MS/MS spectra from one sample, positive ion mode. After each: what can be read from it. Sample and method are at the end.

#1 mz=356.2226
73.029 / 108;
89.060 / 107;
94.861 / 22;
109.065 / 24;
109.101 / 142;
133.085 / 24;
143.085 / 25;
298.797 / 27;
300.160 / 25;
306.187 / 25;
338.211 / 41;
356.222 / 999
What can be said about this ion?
Ion formula probably C22H30NO3+. This scan alone may not settle the call. Observed at 143 s.
Annotated peaks: 356.222 precursor | 338.211 C22H28NO2+ loss of H2O | 300.160 C18H22NO3+ loss of C4H8 | 143.085 C11H11+ | 109.101 C8H13+ | 109.065 C7H9O+ | 73.029 C3H5O2+

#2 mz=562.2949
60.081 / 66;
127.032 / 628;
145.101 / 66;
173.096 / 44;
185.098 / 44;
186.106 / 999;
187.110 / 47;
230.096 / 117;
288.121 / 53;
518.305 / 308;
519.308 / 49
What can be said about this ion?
Neutral losses: CO2 to 518.305. Small ions: 60.081 C3H10N+. Formula: undetermined. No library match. Observed at 146 s.

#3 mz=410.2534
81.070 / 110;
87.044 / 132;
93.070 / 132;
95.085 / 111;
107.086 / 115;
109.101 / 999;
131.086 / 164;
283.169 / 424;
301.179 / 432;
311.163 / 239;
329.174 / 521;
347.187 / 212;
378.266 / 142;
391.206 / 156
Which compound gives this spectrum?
C22H36NO6+; most likely C22H32O6 as [M+NH4]+. No structure assigned. Observed at 146 s.
Annotated peaks: 329.174 C20H25O4+ loss of C2H11NO2 | 311.163 C20H23O3+ loss of C2H13NO3 | 301.179 C19H25O3+ | 283.169 C19H23O2+ | 109.101 C8H13+ | 107.086 C8H11+ | 95.085 C7H11+ | 93.070 C7H9+ | 87.044 C4H7O2+ | 81.070 C6H9+

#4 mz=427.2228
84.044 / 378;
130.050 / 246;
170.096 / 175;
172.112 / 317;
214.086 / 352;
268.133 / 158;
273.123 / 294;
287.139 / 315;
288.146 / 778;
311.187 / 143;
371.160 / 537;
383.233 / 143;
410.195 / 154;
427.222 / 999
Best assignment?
C24H31N2O5+; most likely C24H30N2O5 as [M+H]+. No structure assigned. Observed at 150 s.
Annotated peaks: 427.222 precursor | 410.195 C24H28NO5+ loss of NH3 | 383.233 C23H31N2O3+ loss of CO2 | 371.160 C20H23N2O5+ loss of C4H8 | 311.187 C20H25NO2+• | 288.146 C16H20N2O3+• | 287.139 C16H19N2O3+ | 273.123 C15H17N2O3+ | 268.133 C17H18NO2+ | 214.086 C13H12NO2+ | 172.112 C12H14N+ | 170.096 C12H12N+ | 130.050 C5H8NO3+ | 84.044 C4H6NO+

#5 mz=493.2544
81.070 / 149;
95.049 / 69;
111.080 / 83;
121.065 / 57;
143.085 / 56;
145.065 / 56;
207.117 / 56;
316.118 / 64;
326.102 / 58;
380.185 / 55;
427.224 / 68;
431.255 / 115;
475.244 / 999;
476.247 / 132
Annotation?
Ion formula probably C25H37N2O8+. Observed at 151 s.
Annotated peaks: 475.244 C25H35N2O7+ loss of H2O | 431.255 C24H35N2O5+ loss of CH2O3 | 427.224 C24H31N2O5+ loss of CH6O3 | 380.185 C23H26NO4+ | 316.118 C17H18NO5+ | 207.117 C16H15+ | 145.065 C10H9O+ | 143.085 C11H11+ | 121.065 C8H9O+ | 111.080 C7H11O+ | 95.049 C6H7O+ | 81.070 C6H9+

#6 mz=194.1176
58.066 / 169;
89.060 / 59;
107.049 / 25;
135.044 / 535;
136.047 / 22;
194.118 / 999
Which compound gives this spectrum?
C11H16NO2+; most likely C11H16NO2 as [M]+. No structure assigned. Observed at 155 s.
Possible structures for C11H16NO2 [M]+ (probability): 0.57 (4-carboxyphenyl)methyl-trimethylazanium, C[N+](C)(C)Cc1ccc(C(=O)O)cc1 | 0.06 (3-carboxyphenyl)methyl-trimethylazanium, C[N+](C)(C)Cc1cccc(C(=O)O)c1 | 0.37 not listed
Annotated peaks: 194.118 precursor | 135.044 C8H7O2+ loss of C3H9N | 107.049 C7H7O+ loss of C4H9NO | 58.066 C3H8N+

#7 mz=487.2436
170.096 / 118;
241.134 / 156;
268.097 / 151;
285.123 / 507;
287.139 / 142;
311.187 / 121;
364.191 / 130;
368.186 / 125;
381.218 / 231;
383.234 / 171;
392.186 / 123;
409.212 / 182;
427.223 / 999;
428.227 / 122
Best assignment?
C26H35N2O7+; most likely C26H34N2O7 as [M+H]+. No structure assigned. Observed at 158 s.
Annotated peaks: 427.223 C24H31N2O5+ loss of C2H4O2 | 409.212 C24H29N2O4+ loss of C2H6O3 | 392.186 C24H26NO4+ loss of C2H9NO3 | 383.234 C23H31N2O3+ | 381.218 C23H29N2O3+ | 368.186 C22H26NO4+ | 364.191 C23H26NO3+ | 311.187 C20H25NO2+• | 287.139 C16H19N2O3+ | 285.123 C16H17N2O3+ | 268.097 C16H14NO3+ | 241.134 C15H17N2O+ | 170.096 C12H12N+

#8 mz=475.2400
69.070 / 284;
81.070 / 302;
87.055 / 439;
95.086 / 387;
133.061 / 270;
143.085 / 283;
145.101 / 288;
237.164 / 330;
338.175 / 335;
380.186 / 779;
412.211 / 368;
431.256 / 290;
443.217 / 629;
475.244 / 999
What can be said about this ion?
C25H35N2O7+; most likely C25H34N2O7 as [M+H]+. No structure assigned. Observed at 158 s.
Annotated peaks: 475.244 precursor | 443.217 C24H31N2O6+ loss of CH4O | 431.256 C24H35N2O5+ loss of CO2 | 412.211 C24H30NO5+ loss of CH5NO2 | 380.186 C23H26NO4+ loss of C2H9NO3 | 338.175 C21H24NO3+ | 237.164 C18H21+ | 143.085 C11H11+ | 133.061 C4H9N2O3+ | 95.086 C7H11+ | 87.055 C3H7N2O+ | 81.070 C6H9+ | 69.070 C5H9+

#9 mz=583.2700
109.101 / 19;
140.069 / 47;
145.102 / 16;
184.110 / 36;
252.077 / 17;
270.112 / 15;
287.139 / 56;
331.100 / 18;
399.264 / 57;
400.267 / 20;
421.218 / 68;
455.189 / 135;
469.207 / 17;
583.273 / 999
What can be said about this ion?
Neutral losses: C6H10O5 to 421.218. Small ions: 109.101 C8H13+. Formula: undetermined. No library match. Observed at 159 s.

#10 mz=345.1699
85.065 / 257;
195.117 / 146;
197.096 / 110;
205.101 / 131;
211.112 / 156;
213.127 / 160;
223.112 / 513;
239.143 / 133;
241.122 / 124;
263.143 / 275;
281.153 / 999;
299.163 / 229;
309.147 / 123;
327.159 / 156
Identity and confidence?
C20H25O5+; most likely C20H24O5 as [M+H]+. No structure assigned. Observed at 162 s.
Annotated peaks: 327.159 C20H23O4+ loss of H2O | 309.147 C20H21O3+ loss of 2 H2O | 299.163 C19H23O3+ loss of CH2O2 | 281.153 C19H21O2+ loss of CH2O2 + H2O | 263.143 C19H19O+ loss of CH6O4 | 241.122 C16H17O2+ | 239.143 C17H19O+ | 223.112 C16H15O+ | 213.127 C15H17O+ | 211.112 C15H15O+ | 197.096 C14H13O+ | 195.117 C15H15+ | 85.065 C5H9O+

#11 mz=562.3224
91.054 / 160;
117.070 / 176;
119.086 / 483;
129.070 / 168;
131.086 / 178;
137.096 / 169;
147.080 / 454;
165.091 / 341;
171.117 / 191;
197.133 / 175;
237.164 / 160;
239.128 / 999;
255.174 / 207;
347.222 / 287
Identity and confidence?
Formula candidates: C27H48NO11+ (94% of fragment height). Under C27H48NO11+: peaks explained: 255.174 C18H23O+, 239.128 C13H19O4+, 237.164 C18H21+, 197.133 C15H17+, 171.117 C13H15+, 165.091 C10H13O2+, 147.080 C10H11O+, 137.096 C9H13O+, 129.070 C10H9+, 119.086 C9H11+, 117.070 C9H9+, 91.054 C7H7+. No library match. Observed at 165 s.

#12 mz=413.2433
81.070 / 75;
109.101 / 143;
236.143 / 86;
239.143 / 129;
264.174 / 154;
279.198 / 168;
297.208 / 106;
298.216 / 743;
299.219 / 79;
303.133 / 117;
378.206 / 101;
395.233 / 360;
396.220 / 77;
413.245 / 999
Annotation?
Ion formula probably C24H33N2O4+. This scan alone may not settle the call. Observed at 168 s.
Annotated peaks: 413.245 precursor | 395.233 C24H31N2O3+ loss of H2O | 378.206 C24H28NO3+ loss of H2O + NH3 | 303.133 C16H19N2O4+ | 298.216 C20H28NO+ | 297.208 C20H27NO+• | 279.198 C20H25N+• | 264.174 C19H22N+ | 239.143 C17H19O+ | 236.143 C17H18N+ | 109.101 C8H13+ | 81.070 C6H9+

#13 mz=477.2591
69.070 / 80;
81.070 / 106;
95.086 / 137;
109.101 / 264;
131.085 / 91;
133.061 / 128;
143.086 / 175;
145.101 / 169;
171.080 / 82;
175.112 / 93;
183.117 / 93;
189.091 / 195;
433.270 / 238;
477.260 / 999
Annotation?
Ion formula probably C25H37N2O7+. Observed at 169 s.
Possible structures for C25H33NO7 [M+NH4]+ (probability): 0.10 Lankacidin C, CC(=O)C(=O)NC1C=C(C)C=CC(O)CC=C(C)C=CC(O)CC2OC(=O)C1(C)C(=O)C2C | 0.90 not listed
Annotated peaks: 477.260 precursor | 433.270 C24H37N2O5+ loss of CO2 | 189.091 C12H13O2+ | 183.117 C14H15+ | 175.112 C12H15O+ | 171.080 C12H11O+ | 143.086 C11H11+ | 133.061 C4H9N2O3+ | 109.101 C8H13+ | 95.086 C7H11+ | 81.070 C6H9+ | 69.070 C5H9+

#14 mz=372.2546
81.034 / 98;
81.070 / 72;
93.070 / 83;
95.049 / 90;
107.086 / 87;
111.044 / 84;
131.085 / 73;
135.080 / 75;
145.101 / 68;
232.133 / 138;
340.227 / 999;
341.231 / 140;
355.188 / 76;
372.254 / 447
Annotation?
Ion formula probably C23H34NO3+. Observed at 178 s.
Annotated peaks: 372.254 precursor | 340.227 C22H30NO2+ loss of CH4O | 232.133 C14H18NO2+ | 135.080 C9H11O+ | 111.044 C6H7O2+ | 107.086 C8H11+ | 95.049 C6H7O+ | 93.070 C7H9+ | 81.070 C6H9+ | 81.034 C5H5O+

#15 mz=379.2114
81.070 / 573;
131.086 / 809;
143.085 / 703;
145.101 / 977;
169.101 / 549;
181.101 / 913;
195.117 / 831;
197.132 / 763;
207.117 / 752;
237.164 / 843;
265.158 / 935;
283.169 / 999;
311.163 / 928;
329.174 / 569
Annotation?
C21H31O6+; most likely C21H30O6 as [M+H]+. No structure assigned. Observed at 182 s.
Annotated peaks: 329.174 C20H25O4+ loss of CH6O2 | 311.163 C20H23O3+ loss of CH8O3 | 283.169 C19H23O2+ loss of C2H8O4 | 265.158 C19H21O+ | 237.164 C18H21+ | 207.117 C16H15+ | 197.132 C15H17+ | 195.117 C15H15+ | 181.101 C14H13+ | 169.101 C13H13+ | 143.085 C11H11+ | 81.070 C6H9+

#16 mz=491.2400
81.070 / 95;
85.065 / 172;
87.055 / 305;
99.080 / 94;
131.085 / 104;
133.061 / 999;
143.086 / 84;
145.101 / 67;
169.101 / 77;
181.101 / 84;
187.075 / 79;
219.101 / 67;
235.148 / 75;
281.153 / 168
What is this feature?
Small ions: 169.101 C13H13+, 143.086 C11H11+, 99.080 C6H11O+, 87.055 C3H7N2O+, 85.065 C5H9O+, 81.070 C6H9+. Formula: undetermined. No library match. Observed at 182 s.

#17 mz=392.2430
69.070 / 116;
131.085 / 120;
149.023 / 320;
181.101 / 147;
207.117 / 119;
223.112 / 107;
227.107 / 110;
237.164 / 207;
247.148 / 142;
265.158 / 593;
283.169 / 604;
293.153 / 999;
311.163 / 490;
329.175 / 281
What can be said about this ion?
Ion formula probably C22H34NO5+. Observed at 184 s.
Annotated peaks: 329.175 C20H25O4+ loss of C2H9NO | 311.163 C20H23O3+ loss of C2H11NO2 | 293.153 C20H21O2+ loss of C2H13NO3 | 283.169 C19H23O2+ | 265.158 C19H21O+ | 247.148 C19H19+ | 207.117 C16H15+ | 181.101 C14H13+ | 149.023 C8H5O3+ | 69.070 C5H9+

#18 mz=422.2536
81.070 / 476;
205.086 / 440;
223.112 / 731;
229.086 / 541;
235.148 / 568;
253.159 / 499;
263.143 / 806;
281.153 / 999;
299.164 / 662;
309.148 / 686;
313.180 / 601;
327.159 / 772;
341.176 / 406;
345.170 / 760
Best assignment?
Ion formula probably C23H36NO6+. Another ion of the same compound would help confirm this. Observed at 189 s.
Annotated peaks: 345.170 C20H25O5+ loss of C3H11NO | 341.176 C21H25O4+ loss of C2H11NO2 | 327.159 C20H23O4+ loss of C3H13NO2 | 313.180 C20H25O3+ | 309.148 C20H21O3+ | 229.086 C14H13O3+ | 223.112 C16H15O+ | 205.086 C12H13O3+ | 81.070 C6H9+

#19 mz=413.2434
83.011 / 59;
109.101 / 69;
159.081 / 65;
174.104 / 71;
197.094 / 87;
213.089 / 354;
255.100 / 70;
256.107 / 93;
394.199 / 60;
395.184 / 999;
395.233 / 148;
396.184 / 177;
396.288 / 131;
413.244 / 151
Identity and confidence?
Ion formula probably C24H33N2O4+. Another ion of the same compound would help confirm this. Much of the strong signal is not assigned to this ion. Observed at 193 s.

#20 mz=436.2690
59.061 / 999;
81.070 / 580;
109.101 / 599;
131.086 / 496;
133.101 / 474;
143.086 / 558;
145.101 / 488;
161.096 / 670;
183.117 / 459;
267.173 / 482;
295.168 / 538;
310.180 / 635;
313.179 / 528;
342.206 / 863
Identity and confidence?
Ion formula C24H38NO6+; adduct and structure open. Observed at 207 s.
Annotated peaks: 342.206 C21H28NO3+ loss of C3H10O3 | 183.117 C14H15+ | 161.096 C11H13O+ | 143.086 C11H11+ | 133.101 C10H13+ | 109.101 C8H13+ | 81.070 C6H9+

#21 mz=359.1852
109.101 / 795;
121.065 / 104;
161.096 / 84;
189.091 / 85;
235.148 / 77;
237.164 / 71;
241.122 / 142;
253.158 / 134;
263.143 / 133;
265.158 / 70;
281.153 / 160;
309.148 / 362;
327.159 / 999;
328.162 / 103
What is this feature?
C21H27O5+; most likely C21H26O5 as [M+H]+. No structure assigned. Observed at 209 s.
Annotated peaks: 327.159 C20H23O4+ loss of CH4O | 309.148 C20H21O3+ loss of CH6O2 | 281.153 C19H21O2+ loss of C2H6O3 | 265.158 C19H21O+ loss of C2H6O4 | 263.143 C19H19O+ loss of C2H8O4 | 253.158 C18H21O+ | 241.122 C16H17O2+ | 237.164 C18H21+ | 235.148 C18H19+ | 189.091 C12H13O2+ | 161.096 C11H13O+ | 121.065 C8H9O+ | 109.101 C8H13+

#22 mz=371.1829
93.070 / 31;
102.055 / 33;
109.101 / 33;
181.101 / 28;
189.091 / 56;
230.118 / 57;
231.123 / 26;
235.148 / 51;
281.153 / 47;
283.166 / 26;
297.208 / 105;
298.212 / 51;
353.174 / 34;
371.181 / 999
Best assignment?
Ion formula probably C20H28NaO5+. Observed at 214 s.
Annotated peaks: 371.181 precursor | 353.174 C20H26NaO4+ loss of H2O | 283.166 C17H24NaO2+ loss of C3H4O3 | 281.153 C19H21O2+ loss of CH7NaO3 | 235.148 C18H19+ | 189.091 C12H13O2+ | 181.101 C14H13+ | 109.101 C8H13+ | 93.070 C7H9+

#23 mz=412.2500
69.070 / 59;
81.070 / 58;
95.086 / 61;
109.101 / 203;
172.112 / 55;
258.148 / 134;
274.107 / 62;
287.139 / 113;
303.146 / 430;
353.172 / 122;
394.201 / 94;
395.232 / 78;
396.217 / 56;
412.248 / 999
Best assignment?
Small ions: 172.112 C12H14N+, 109.101 C8H13+, 95.086 C7H11+, 81.070 C6H9+, 69.070 C5H9+. Formula: undetermined. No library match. Observed at 220 s.

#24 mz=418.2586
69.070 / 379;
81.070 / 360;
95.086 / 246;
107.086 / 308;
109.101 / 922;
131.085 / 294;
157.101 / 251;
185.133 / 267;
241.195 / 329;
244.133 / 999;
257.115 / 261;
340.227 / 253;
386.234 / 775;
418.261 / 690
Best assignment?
Ion formula probably C24H36NO5+. Observed at 223 s.
Annotated peaks: 418.261 precursor | 386.234 C23H32NO4+ loss of CH4O | 340.227 C22H30NO2+ loss of C2H6O3 | 244.133 C15H18NO2+ | 241.195 C18H25+ | 185.133 C14H17+ | 157.101 C12H13+ | 109.101 C8H13+ | 107.086 C8H11+ | 95.086 C7H11+ | 81.070 C6H9+ | 69.070 C5H9+

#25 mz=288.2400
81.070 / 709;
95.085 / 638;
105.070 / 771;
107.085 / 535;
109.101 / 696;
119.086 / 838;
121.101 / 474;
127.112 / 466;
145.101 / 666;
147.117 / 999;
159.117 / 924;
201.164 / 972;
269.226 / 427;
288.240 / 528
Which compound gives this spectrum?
Small ions: 121.101 C9H13+, 109.101 C8H13+, 107.085 C8H11+, 95.085 C7H11+, 81.070 C6H9+. Formula: undetermined. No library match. Observed at 227 s.

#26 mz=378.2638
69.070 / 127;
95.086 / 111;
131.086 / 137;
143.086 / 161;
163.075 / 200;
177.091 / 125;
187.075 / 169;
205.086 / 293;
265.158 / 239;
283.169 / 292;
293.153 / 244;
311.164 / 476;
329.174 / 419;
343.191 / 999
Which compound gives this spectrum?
C22H36NO4+; most likely C22H32O4 as [M+NH4]+. No structure assigned. Observed at 228 s.
Possible structures for C22H32O4 [M+NH4]+ (probability): 0.14 Iloprost, CC#CCC(C)C(O)C=CC1C(O)CC2CC(=CCCCC(=O)O)CC21 | 0.86 not listed
Annotated peaks: 283.169 C19H23O2+ loss of C3H13NO2 | 265.158 C19H21O+ | 205.086 C12H13O3+ | 187.075 C12H11O2+ | 177.091 C11H13O2+ | 163.075 C10H11O2+ | 143.086 C11H11+ | 95.086 C7H11+ | 69.070 C5H9+

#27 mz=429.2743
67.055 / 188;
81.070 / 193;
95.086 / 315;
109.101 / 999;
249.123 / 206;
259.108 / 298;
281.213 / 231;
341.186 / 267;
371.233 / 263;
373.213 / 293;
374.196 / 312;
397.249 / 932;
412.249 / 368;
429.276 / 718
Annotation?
C25H37N2O4+; most likely C25H36N2O4 as [M+H]+. No structure assigned. Observed at 228 s.
Annotated peaks: 429.276 precursor | 412.249 C25H34NO4+ loss of NH3 | 397.249 C24H33N2O3+ loss of CH4O | 373.213 C21H29N2O4+ loss of C4H8 | 371.233 C22H31N2O3+ loss of C3H6O | 341.186 C20H25N2O3+ loss of C5H12O | 281.213 C20H27N+• | 259.108 C14H15N2O3+ | 249.123 C13H17N2O3+ | 109.101 C8H13+ | 95.086 C7H11+ | 81.070 C6H9+ | 67.055 C5H7+

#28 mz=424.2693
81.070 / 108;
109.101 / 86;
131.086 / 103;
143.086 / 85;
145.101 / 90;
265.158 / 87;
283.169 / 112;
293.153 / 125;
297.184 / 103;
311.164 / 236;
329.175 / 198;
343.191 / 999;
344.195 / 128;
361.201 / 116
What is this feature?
C23H38NO6+; most likely C23H34O6 as [M+NH4]+. No structure assigned. Observed at 229 s.
Annotated peaks: 361.201 C21H29O5+ loss of C2H9NO | 343.191 C21H27O4+ loss of C2H11NO2 | 329.175 C20H25O4+ loss of C3H13NO2 | 311.164 C20H23O3+ | 297.184 C20H25O2+ | 293.153 C20H21O2+ | 143.086 C11H11+ | 109.101 C8H13+ | 81.070 C6H9+

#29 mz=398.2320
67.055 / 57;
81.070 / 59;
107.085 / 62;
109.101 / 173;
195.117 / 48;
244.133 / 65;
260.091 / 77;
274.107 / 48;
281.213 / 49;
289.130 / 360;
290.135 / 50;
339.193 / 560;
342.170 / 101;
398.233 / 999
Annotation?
Ion formula probably C24H32NO4+. Another ion of the same compound would help confirm this. Observed at 235 s.
Annotated peaks: 398.233 precursor | 342.170 C20H24NO4+ loss of C4H8 | 289.130 C16H19NO4+• | 274.107 C15H16NO4+ | 260.091 C14H14NO4+ | 244.133 C15H18NO2+ | 195.117 C15H15+ | 109.101 C8H13+ | 107.085 C8H11+ | 81.070 C6H9+ | 67.055 C5H7+

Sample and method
Source given for the study: environmental samples
MS platform: Q Exactive
Preparation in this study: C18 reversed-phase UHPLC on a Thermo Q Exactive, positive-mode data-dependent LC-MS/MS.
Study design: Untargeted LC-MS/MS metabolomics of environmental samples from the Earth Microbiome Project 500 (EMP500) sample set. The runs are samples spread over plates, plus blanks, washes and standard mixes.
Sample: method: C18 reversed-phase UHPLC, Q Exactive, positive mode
Project: EMP 500 Metabolomics
Accession: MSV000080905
